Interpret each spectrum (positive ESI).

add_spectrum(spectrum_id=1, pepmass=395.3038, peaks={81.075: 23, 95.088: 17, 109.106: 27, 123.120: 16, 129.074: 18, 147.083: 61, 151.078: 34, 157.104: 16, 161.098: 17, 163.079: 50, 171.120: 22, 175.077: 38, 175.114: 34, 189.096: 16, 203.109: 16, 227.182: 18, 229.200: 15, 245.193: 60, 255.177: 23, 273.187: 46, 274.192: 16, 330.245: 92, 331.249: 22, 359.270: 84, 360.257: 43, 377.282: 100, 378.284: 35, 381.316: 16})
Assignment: Unknown. Observed at 5.0 min.

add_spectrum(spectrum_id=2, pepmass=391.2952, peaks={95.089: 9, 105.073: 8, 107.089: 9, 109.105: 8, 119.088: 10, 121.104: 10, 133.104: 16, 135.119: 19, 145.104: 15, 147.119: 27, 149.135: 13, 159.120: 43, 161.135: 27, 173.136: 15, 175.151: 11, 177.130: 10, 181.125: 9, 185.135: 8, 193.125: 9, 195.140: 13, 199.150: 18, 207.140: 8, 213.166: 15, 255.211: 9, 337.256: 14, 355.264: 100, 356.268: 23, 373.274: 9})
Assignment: Unassigned. Observed at 5.0 min.

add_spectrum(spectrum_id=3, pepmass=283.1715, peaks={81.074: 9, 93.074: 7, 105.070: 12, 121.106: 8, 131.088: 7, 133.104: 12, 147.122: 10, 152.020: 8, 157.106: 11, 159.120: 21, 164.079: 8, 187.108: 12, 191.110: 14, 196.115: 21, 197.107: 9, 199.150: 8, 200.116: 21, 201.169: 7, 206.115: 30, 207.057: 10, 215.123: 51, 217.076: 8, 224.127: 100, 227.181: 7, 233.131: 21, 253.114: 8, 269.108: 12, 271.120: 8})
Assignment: Unassigned. Observed at 5.1 min.

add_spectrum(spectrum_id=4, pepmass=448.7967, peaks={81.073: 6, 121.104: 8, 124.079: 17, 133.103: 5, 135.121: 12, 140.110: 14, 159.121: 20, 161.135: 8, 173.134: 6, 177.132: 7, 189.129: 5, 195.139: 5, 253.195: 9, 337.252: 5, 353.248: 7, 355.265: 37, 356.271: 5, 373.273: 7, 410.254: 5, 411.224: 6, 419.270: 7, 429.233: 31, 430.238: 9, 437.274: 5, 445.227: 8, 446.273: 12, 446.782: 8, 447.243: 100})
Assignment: By mass alone: 173.134 C13H17+, 133.103 C10H13+. Observed at 5.2 min.

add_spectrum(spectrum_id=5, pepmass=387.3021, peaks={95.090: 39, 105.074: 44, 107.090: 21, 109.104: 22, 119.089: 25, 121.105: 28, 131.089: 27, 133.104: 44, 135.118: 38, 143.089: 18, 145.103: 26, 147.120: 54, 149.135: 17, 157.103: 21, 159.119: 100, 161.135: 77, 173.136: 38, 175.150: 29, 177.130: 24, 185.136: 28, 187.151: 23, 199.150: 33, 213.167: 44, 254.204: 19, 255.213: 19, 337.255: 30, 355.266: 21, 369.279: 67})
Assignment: By mass alone: 159.119 C12H15+, 135.118 C10H15+. Observed at 5.7 min.

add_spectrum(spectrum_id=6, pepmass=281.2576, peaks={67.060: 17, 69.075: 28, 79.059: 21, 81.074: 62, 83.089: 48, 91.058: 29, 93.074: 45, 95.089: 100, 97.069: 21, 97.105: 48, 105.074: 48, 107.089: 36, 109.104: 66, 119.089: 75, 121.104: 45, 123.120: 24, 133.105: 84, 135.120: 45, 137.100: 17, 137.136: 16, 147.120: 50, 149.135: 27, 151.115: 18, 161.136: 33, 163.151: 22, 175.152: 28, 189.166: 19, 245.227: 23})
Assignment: No confident match or formula. Observed at 6.9 min.

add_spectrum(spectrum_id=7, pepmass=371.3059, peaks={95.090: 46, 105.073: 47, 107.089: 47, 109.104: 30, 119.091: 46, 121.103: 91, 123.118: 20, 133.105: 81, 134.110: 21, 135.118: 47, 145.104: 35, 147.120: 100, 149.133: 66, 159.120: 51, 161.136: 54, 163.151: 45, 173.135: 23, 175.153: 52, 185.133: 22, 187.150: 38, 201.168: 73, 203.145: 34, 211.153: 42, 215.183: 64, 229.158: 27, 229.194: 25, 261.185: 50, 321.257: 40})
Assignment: By mass alone: 135.118 C10H15+, 123.118 C9H15+, 121.103 C9H13+. Observed at 7.1 min.

add_spectrum(spectrum_id=8, pepmass=596.4199, peaks={117.094: 100, 175.137: 53, 354.082: 61, 371.242: (56, "C20H35O6+"), 447.288: 61})
Assignment: Tentative composition C33H58NO8+. Estimated probability 0.51. Observed at 8.9 min.

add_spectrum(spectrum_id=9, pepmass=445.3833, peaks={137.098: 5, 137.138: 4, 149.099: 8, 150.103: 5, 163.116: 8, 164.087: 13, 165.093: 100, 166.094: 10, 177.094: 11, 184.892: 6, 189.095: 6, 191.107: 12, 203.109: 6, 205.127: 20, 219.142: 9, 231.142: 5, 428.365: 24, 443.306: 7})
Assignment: Formula candidates: C28H49N2O2+ (30% of fragment height). Observed at 9.0 min.

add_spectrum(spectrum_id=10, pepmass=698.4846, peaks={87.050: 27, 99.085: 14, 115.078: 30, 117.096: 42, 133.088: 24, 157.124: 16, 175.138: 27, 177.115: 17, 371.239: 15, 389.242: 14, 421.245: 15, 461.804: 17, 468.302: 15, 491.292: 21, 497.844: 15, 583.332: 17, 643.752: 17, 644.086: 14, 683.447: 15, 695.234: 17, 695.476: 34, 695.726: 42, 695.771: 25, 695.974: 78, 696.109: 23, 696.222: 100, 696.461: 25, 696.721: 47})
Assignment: Tentative composition C38H68NO10+. Observed at 9.3 min.

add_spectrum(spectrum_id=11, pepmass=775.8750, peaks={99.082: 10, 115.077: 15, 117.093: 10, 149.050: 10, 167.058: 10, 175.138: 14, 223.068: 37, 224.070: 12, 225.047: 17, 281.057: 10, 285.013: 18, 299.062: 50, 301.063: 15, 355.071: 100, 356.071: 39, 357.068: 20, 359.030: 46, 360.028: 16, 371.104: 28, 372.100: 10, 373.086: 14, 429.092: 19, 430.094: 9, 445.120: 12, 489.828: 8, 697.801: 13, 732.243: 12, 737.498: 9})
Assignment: Reads as siloxane background ion. A better scan would help confirm this. Estimated probability 0.93. Observed at 10.0 min.

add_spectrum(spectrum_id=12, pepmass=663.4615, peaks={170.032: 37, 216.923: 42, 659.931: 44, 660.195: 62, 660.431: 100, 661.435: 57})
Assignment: Tentative composition C42H64O4P+. A better scan would help confirm this. Observed at 11.3 min.

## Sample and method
Organism: Mus musculus
Mass spectrometer: impact
Material: feces
Latitude and longitude as deposited: 32.84 N, 117.26 W
Treatment: Trypanosoma cruzi infection (CL+Luc)
Time: day 90 post-infection
Extract: 50% methanol
Method: LC-MS C18 positive ESI, maXis Impact
Health: Chagas disease (infected)
Infection phase: post
Keywords: Chagas, fecal, Trypanosoma cruzi
Repository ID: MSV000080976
